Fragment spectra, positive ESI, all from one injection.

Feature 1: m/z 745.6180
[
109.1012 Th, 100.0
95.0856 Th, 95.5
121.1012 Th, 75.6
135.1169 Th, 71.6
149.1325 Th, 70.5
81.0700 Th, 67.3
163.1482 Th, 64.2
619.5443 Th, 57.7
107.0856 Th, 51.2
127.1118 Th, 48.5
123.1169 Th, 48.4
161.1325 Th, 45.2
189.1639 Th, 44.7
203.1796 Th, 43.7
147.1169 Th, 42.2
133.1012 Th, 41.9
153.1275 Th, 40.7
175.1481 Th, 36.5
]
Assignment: Small ions: 163.1482 C12H19+, 161.1325 C12H17+, 153.1275 C10H17O+, 149.1325 C11H17+, 147.1169 C11H15+, 135.1169 C10H15+, 133.1012 C10H13+, 127.1118 C8H15O+, 123.1169 C9H15+, 121.1012 C9H13+, 109.1012 C8H13+, 107.0856 C8H11+, 95.0856 C7H11+, 81.0700 C6H9+. Tentative formulas, best first: C43H85O9+ 0.37. tR 5.1 min.

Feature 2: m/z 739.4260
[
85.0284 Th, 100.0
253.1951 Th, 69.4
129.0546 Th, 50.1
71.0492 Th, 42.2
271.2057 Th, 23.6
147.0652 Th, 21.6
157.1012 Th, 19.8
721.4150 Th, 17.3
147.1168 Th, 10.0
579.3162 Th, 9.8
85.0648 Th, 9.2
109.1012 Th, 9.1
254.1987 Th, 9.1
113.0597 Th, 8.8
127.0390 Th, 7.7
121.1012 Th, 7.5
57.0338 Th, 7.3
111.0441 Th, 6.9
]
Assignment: [M+H]+ of C39H62O13; a weak lead is CC1OC(OC2C(OC3CCC4(C)C(=CCC5C4CCC4(C)C5CC5OC6(CCC(CO)CO6)C(C)C54)C3)OC(CO)C(O)C2O)C(O)C(O)C1O or something close to it. Class: Steroids and steroid derivatives. tR 5.1 min.
Fragment ions: 57.0338: C3H5O+ | 71.0492: C4H7O+ | 85.0284: C4H5O2+ | 85.0648: C5H9O+ | 109.1012: C8H13+ | 111.0441: C6H7O2+ | 113.0597: C6H9O2+ | 121.1012: C9H13+ | 127.0390: C6H7O3+ | 129.0546: C6H9O3+ | 147.0652: C6H11O4+ | 147.1168: C11H15+ | 157.1012: C12H13+ | 253.1951: C19H25+ | 271.2057: C19H27O+ | 579.3162: C31H47O10+ | 721.4150: C39H61O12+ (H2O lost)

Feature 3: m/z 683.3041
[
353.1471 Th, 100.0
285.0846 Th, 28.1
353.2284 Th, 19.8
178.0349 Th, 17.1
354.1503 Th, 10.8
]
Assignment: Unknown. tR 5.1 min.

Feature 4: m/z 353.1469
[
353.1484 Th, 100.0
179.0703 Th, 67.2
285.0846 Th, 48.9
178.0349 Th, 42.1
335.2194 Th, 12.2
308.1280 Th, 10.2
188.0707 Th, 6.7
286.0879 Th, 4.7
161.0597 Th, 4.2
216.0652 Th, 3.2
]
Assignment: Tentatively Saroclazine C, CC(C)=CCOc1ccc(CC2C(=O)N(C)C(=O)C(=O)N2C)cc1 (C18H22N2O4, [M+Na]+). This ion alone may not settle the call. tR 5.1 min.
Fragment ions: 161.0597: C10H9O2+ | 178.0349: C6H7N2NaO3+• | 179.0703: C10H11O3+ | 188.0707: C11H10NO2+ | 216.0652: C12H10NO3+ | 285.0846: C13H14N2NaO4+ (C5H8 lost) | 353.1484: C18H22N2NaO4+ precursor

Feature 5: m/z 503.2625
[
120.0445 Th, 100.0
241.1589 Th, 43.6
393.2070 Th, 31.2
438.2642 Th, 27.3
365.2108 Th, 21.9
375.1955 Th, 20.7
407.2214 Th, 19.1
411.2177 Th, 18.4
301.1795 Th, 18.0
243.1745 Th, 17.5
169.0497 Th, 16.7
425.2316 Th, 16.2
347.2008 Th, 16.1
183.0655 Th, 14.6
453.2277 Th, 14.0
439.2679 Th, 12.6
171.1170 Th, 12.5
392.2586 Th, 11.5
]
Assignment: Best ion formula, uncertain: C28H39O8+. This scan alone may not settle the call. tR 5.1 min.
Fragment ions: 169.0497: C8H9O4+ | 171.1170: C13H15+ | 183.0655: C9H11O4+ | 241.1589: C17H21O+ | 243.1745: C17H23O+ | 301.1795: C19H25O3+ | 365.2108: C24H29O3+ | 375.1955: C25H27O3+ | 393.2070: C25H29O4+ | 407.2214: C26H31O4+ (C2H8O4 lost) | 411.2177: C25H31O5+ (C3H8O3 lost) | 425.2316: C26H33O5+ (C2H6O3 lost) | 453.2277: C27H33O6+ (CH6O2 lost)

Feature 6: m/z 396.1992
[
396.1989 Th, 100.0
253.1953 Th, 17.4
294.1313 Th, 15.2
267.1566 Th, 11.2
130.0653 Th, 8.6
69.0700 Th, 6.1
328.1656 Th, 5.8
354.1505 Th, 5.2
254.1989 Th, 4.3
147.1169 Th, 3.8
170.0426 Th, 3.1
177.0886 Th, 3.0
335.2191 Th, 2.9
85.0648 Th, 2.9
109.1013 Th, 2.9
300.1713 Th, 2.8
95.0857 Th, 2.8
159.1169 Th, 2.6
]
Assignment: Best ion formula, uncertain: C18H31NNaO7+. This ion alone may not settle the call. tR 5.1 min.
Fragment ions: 69.0700: C5H9+ | 85.0648: C5H9O+ | 95.0857: C7H11+ | 109.1013: C8H13+ | 130.0653: C9H8N+ | 147.1169: C11H15+ | 159.1169: C12H15+ | 170.0426: C5H9NNaO4+ | 177.0886: C9H14NaO2+ | 267.1566: C13H24NaO4+ | 294.1313: C13H21NNaO5+ | 396.1989: C18H31NNaO7+ precursor

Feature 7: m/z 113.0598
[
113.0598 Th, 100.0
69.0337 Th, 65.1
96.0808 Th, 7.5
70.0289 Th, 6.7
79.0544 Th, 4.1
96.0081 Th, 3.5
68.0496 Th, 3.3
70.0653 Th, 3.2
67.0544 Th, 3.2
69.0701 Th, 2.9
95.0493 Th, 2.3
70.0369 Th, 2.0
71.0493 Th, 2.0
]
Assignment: Tentatively (Hydroxyethyl)methacrylate, C=C(C)C(=O)OCCO (C6H10O3, [M+H-H2O]+). tR 5.1 min.
Possible structures for C6H10O3 [M+H-H2O]+ (probability): (Hydroxyethyl)methacrylate, C=C(C)C(=O)OCCO (0.67) | something else (0.33)
Fragment ions: 67.0544: C5H7+ (CH2O2 lost) | 69.0337: C4H5O+ (C2H4O lost) | 69.0701: C5H9+ (CO2 lost) | 113.0598: C6H9O2+ precursor

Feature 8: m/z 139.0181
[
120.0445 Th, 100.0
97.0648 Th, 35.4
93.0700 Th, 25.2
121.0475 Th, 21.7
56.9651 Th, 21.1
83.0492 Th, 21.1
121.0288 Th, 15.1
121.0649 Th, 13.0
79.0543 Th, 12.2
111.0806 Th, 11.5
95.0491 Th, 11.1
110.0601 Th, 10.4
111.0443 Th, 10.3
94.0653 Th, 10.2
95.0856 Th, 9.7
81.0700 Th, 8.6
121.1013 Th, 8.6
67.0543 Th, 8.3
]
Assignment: Reads as calcium adduct ion (CaC4H7N2O+). This scan alone may not settle the call. tR 5.2 min.

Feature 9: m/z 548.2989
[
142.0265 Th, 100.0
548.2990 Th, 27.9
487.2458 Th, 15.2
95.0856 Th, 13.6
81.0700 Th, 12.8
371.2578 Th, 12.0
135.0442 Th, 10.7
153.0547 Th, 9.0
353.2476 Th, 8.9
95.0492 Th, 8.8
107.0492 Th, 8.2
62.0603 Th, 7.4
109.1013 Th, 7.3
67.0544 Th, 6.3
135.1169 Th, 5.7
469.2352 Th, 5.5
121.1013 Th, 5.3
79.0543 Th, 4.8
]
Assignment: Likely AKML D, CC1CCCC=CCCCCCCCCC(O)C(O)C2OC2C(OP(=O)(O)OCCN)CC=CC(=O)O1 (C26H46NO9P, [M+H]+). tR 5.2 min.
Possible structures for C26H46NO9P [M+H]+ (probability): AKML D, CC1CCCC=CCCCCCCCCC(O)C(O)C2OC2C(OP(=O)(O)OCCN)CC=CC(=O)O1 (0.73) | something else (0.27)
Fragment ions: 62.0603: C2H8NO+ | 67.0544: C5H7+ | 79.0543: C6H7+ | 81.0700: C6H9+ | 95.0492: C6H7O+ | 95.0856: C7H11+ | 107.0492: C7H7O+ | 109.1013: C8H13+ | 121.1013: C9H13+ | 135.0442: C8H7O2+ | 135.1169: C10H15+ | 142.0265: C2H9NO4P+ | 153.0547: C8H9O3+ | 353.2476: C24H33O2+ | 371.2578: C24H35O3+ | 469.2352: C24H38O7P+ (C2H9NO2 lost) | 487.2458: C24H40O8P+ (C2H7NO lost) | 548.2990: C26H47NO9P+ precursor

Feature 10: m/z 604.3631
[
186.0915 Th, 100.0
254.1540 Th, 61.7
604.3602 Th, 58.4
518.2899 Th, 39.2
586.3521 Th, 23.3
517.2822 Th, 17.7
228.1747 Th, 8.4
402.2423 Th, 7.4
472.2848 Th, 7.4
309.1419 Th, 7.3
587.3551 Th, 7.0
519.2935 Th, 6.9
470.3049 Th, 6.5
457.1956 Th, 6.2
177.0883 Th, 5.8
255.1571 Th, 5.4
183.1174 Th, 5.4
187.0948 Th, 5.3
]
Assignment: C37H50NO6+; most likely C37H49NO6 as [M+H]+. No structure assigned. tR 5.2 min.
Fragment ions: 183.1174: C14H15+ | 186.0915: C12H12NO+ | 228.1747: C16H22N+ | 254.1540: C17H20NO+ | 402.2423: C27H32NO2+ | 470.3049: C32H40NO2+ | 472.2848: C31H38NO3+ | 517.2822: C32H39NO5+• | 518.2899: C32H40NO5+ (C5H10O lost) | 586.3521: C37H48NO5+ (H2O lost) | 604.3602: C37H50NO6+ precursor

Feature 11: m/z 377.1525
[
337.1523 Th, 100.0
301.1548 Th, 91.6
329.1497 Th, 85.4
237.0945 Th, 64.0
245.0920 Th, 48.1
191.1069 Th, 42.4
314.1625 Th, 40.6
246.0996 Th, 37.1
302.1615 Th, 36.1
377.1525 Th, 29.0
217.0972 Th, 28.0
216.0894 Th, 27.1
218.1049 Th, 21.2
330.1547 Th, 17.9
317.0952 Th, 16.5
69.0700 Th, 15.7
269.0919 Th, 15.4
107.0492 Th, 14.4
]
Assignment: Likely metal adduct ion. tR 5.2 min.

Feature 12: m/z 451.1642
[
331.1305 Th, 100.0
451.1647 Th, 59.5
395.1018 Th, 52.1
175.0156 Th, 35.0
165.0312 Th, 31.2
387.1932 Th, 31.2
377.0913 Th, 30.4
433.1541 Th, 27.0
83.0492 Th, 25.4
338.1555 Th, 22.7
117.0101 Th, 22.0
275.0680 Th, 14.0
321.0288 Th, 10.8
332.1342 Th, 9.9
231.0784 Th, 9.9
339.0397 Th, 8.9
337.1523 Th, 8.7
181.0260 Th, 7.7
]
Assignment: Best ion formula, uncertain: C19H33O8P2+. tR 5.2 min.
Fragment ions: 83.0492: C5H7O+ | 165.0312: C5H10O4P+ | 175.0156: C6H8O4P+ | 181.0260: C5H10O5P+ | 231.0784: C10H16O4P+ | 321.0288: C11H15O7P2+ | 339.0397: C11H17O8P2+ | 377.0913: C15H23O7P2+ (C4H10O lost) | 395.1018: C15H25O8P2+ (C4H8 lost) | 433.1541: C19H31O7P2+ (H2O lost) | 451.1647: C19H33O8P2+ precursor

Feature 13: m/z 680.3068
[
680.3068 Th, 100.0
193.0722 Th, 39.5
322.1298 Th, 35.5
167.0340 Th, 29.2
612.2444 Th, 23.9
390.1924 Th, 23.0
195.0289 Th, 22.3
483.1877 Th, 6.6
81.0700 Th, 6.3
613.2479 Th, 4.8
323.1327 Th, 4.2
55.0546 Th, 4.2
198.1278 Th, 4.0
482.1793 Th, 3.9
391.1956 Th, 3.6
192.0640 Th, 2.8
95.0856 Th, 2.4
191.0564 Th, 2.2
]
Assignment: Losses from the precursor: C5H8 to 612.2444. Small ions: 95.0856 C7H11+, 81.0700 C6H9+, 55.0546 C4H7+. tR 5.2 min.

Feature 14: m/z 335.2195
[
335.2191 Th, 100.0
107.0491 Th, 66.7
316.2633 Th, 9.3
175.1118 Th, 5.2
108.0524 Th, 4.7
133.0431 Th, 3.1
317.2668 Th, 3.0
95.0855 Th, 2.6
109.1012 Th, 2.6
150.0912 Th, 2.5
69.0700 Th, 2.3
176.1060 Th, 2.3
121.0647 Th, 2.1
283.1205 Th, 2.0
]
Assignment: C18H32NaO4+; most likely C18H32O4 as [M+Na]+. No structure assigned. This scan alone may not settle the call. tR 5.2 min.
Fragment ions: 107.0491: C7H7O+ | 175.1118: C12H15O+ | 335.2191: C18H32NaO4+ precursor

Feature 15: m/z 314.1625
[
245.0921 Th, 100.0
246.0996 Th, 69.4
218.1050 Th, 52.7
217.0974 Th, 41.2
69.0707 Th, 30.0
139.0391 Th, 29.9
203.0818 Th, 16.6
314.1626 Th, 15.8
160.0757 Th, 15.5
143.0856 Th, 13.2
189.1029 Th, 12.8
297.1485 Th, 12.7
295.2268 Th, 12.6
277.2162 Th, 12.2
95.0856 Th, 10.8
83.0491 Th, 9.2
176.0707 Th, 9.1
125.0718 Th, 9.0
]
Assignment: Losses from the precursor: C5H8 to 246.0996. Small ions: 143.0856 C11H11+, 95.0856 C7H11+, 83.0491 C5H7O+. tR 5.2 min.

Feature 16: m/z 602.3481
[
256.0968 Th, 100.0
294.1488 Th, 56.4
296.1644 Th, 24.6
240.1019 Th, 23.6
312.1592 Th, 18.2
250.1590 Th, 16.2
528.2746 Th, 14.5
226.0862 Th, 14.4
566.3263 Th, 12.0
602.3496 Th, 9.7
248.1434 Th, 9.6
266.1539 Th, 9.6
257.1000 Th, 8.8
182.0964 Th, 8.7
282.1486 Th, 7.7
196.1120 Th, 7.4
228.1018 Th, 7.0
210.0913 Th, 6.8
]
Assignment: Losses from the precursor: 2 H2O to 566.3263. Tentative formulas, best first: C37H48NO6+ 0.89. If C37H48NO6+: assigned ions: 566.3263 C37H44NO4+, 528.2746 C33H38NO5+, 312.1592 C19H22NO3+, 296.1644 C19H22NO2+, 294.1488 C19H20NO2+, 282.1486 C18H20NO2+, 266.1539 C18H20NO+, 256.0968 C15H14NO3+, 250.1590 C18H20N+, 248.1434 C18H18N+, 240.1019 C15H14NO2+, 228.1018 C14H14NO2+, 226.0862 C14H12NO2+, 210.0913 C14H12NO+, 196.1120 C14H14N+, 182.0964 C13H12N+. tR 5.3 min.

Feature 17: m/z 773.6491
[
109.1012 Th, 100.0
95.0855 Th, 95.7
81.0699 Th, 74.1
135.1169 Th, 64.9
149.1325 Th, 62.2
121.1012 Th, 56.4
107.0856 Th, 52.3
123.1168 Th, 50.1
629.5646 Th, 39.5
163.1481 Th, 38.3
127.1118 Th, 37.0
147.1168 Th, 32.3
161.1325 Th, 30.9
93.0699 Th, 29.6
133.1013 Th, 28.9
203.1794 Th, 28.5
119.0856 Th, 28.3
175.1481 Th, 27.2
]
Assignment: Small ions: 163.1481 C12H19+, 161.1325 C12H17+, 149.1325 C11H17+, 147.1168 C11H15+, 135.1169 C10H15+, 133.1013 C10H13+, 127.1118 C8H15O+, 123.1168 C9H15+, 121.1012 C9H13+, 119.0856 C9H11+, 109.1012 C8H13+, 107.0856 C8H11+, 95.0855 C7H11+, 93.0699 C7H9+, 81.0699 C6H9+. tR 5.3 min.

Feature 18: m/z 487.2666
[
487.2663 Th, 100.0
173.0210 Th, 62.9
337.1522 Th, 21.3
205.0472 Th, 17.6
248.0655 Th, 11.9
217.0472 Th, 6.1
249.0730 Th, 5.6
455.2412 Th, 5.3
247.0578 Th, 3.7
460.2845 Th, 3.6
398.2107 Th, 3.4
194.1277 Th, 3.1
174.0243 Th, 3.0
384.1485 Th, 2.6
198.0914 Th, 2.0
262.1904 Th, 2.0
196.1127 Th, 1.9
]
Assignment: Best ion formula, uncertain: C26H40NaO7+. tR 5.3 min.
Fragment ions: 173.0210: C8H6NaO3+ | 205.0472: C9H10NaO4+ | 217.0472: C10H10NaO4+ | 247.0578: C11H12NaO5+ | 248.0655: C11H13NaO5+• | 249.0730: C11H14NaO5+ | 455.2412: C25H36NaO6+ (CH4O lost) | 487.2663: C26H40NaO7+ precursor

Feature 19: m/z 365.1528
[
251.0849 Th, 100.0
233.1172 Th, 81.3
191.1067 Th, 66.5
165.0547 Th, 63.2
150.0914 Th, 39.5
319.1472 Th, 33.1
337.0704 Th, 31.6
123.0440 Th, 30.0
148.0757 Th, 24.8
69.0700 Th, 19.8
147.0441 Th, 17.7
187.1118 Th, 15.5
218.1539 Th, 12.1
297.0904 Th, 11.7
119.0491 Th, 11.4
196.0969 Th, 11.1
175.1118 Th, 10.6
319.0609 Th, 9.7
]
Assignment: Reads as calcium adduct ion (CaC12H29N4O4S+). tR 5.3 min.

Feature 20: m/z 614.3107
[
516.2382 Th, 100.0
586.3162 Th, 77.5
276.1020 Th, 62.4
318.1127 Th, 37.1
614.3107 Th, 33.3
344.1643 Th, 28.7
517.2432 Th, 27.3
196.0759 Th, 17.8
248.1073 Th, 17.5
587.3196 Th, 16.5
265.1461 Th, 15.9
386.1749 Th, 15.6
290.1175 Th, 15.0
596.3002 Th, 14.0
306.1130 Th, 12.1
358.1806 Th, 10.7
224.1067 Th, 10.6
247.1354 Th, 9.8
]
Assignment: Best ion formula, uncertain: C37H44NO7+. This ion alone may not settle the call. tR 5.3 min.
Fragment ions: 196.0759: C13H10NO+ | 224.1067: C15H14NO+ | 248.1073: C17H14NO+ | 265.1461: C18H19NO+• | 276.1020: C18H14NO2+ | 290.1175: C19H16NO2+ | 306.1130: C19H16NO3+ | 318.1127: C20H16NO3+ | 344.1643: C23H22NO2+ | 358.1806: C24H24NO2+ | 386.1749: C25H24NO3+ | 516.2382: C31H34NO6+ (C6H10O lost) | 586.3162: C36H44NO6+ (CO lost) | 596.3002: C37H42NO6+ (H2O lost) | 614.3107: C37H44NO7+ precursor

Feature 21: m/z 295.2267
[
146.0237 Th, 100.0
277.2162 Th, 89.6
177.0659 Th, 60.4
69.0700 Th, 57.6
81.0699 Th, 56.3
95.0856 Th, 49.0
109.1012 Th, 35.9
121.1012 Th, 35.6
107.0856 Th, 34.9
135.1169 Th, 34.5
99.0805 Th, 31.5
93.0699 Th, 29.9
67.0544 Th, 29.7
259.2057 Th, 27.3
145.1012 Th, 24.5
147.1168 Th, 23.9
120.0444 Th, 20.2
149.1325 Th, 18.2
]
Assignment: Composition C18H31O3+; not identified further. tR 5.3 min.
Fragment ions: 67.0544: C5H7+ | 69.0700: C5H9+ | 81.0699: C6H9+ | 93.0699: C7H9+ | 95.0856: C7H11+ | 99.0805: C6H11O+ | 107.0856: C8H11+ | 109.1012: C8H13+ | 121.1012: C9H13+ | 135.1169: C10H15+ | 145.1012: C11H13+ | 147.1168: C11H15+ | 149.1325: C11H17+ | 259.2057: C18H27O+ (2 H2O lost) | 277.2162: C18H29O2+ (H2O lost)

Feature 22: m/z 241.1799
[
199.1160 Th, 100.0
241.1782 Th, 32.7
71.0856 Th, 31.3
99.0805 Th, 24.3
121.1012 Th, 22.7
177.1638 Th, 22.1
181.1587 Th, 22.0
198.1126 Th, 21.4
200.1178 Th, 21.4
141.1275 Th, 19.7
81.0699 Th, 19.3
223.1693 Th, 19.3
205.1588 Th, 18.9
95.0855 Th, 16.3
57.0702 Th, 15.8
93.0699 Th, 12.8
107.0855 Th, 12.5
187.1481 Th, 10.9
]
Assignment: Composition C14H25O3+; not identified further. tR 5.3 min.
Fragment ions: 57.0702: C4H9+ | 71.0856: C5H11+ | 81.0699: C6H9+ | 93.0699: C7H9+ | 95.0855: C7H11+ | 99.0805: C6H11O+ | 107.0855: C8H11+ | 121.1012: C9H13+ | 141.1275: C9H17O+ | 177.1638: C13H21+ (CH2O2 + H2O lost) | 181.1587: C12H21O+ (C2H4O2 lost) | 187.1481: C14H19+ (3 H2O lost) | 205.1588: C14H21O+ (2 H2O lost) | 223.1693: C14H23O2+ (H2O lost) | 241.1782: C14H25O3+ precursor

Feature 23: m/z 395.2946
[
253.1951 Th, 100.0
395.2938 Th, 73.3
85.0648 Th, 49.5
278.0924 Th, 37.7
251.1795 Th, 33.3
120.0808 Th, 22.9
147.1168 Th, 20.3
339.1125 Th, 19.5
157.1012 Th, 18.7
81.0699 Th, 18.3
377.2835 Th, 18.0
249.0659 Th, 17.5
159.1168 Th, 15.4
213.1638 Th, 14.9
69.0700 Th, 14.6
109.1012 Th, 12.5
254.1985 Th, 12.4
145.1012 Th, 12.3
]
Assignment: Losses from the precursor: H2O to 377.2835. Small ions: 159.1168 C12H15+, 157.1012 C12H13+, 147.1168 C11H15+, 145.1012 C11H13+, 120.0808 C8H10N+, 109.1012 C8H13+, 85.0648 C5H9O+, 81.0699 C6H9+, 69.0700 C5H9+. tR 5.3 min.

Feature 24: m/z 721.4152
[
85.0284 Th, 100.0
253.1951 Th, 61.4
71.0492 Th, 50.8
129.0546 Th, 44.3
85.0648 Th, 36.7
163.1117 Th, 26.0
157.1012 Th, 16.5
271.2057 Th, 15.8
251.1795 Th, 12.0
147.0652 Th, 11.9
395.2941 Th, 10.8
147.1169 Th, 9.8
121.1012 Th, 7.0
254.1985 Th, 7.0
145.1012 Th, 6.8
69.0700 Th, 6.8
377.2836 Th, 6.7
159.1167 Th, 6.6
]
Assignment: Best ion formula, uncertain: C39H61O12+. Class: Steroids and steroid derivatives. tR 5.3 min.
Fragment ions: 69.0700: C5H9+ | 71.0492: C4H7O+ | 85.0284: C4H5O2+ | 85.0648: C5H9O+ | 121.1012: C9H13+ | 129.0546: C6H9O3+ | 145.1012: C11H13+ | 147.0652: C6H11O4+ | 147.1169: C11H15+ | 157.1012: C12H13+ | 159.1167: C12H15+ | 163.1117: C11H15O+ | 251.1795: C19H23+ | 253.1951: C19H25+ | 271.2057: C19H27O+ | 377.2836: C27H37O+ | 395.2941: C27H39O2+

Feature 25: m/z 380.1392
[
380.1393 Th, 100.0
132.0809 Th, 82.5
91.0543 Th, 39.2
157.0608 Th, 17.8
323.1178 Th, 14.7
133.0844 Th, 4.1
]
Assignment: Likely Benzomalvin B, CN1C(=O)c2ccccc2-n2c(nc3ccccc3c2=O)C1=Cc1ccccc1 (C24H17N3O2, [M+H]+). Class: Pyrimidodiazepines. tR 5.4 min.
Possible structures for C24H17N3O2 [M+H]+ (probability): Benzomalvin B, CN1C(=O)c2ccccc2-n2c(nc3ccccc3c2=O)C1=Cc1ccccc1 (0.71) | something else (0.29)
Fragment ions: 91.0543: C7H7+ benzyl/tropylium | 132.0809: C9H10N+ | 323.1178: C22H15N2O+ (C2H3NO lost) | 380.1393: C24H18N3O2+ precursor

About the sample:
Source given for the study: Alternaria
Instrument: Q Exactive
Material: fungal culture extract
Time: 3 weeks
Extract: ethyl acetate
Method: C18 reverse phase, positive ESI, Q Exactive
Project: Chemical and Genetic Fungal Diversity
Tags: LCMS, ALTERNARIA
MassIVE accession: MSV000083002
